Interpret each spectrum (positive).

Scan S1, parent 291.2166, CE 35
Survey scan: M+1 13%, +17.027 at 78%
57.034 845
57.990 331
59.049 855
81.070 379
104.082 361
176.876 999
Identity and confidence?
Tentative composition C15H31O5+. Estimated probability 0.54. RT 8.8 min.
Fragment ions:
- 57.034 C3H5O+
- 59.049 C3H7O+
- 81.070 C6H9+
Ranked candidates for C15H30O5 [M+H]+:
- 0.14 C=CCOCC(C)OCC(C)OCC(C)OCC(C)O
- 0.86 not listed

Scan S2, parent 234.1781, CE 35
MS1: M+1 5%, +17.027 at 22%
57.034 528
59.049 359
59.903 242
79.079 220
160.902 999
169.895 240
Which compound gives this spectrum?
Composition C12H25O4+; not identified further. The selected precursor is its M+1 isotope peak. RT 8.8 min.

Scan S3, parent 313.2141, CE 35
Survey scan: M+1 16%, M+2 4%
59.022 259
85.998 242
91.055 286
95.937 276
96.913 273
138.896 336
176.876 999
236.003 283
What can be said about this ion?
Composition C16H34KO3+; not identified further. This ion alone may not settle the call. Much of the strong signal is not assigned to this ion. RT 8.8 min.

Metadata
Species: Vibrio cholerae
Acquired on: Thermo Fusion Orbitrap
This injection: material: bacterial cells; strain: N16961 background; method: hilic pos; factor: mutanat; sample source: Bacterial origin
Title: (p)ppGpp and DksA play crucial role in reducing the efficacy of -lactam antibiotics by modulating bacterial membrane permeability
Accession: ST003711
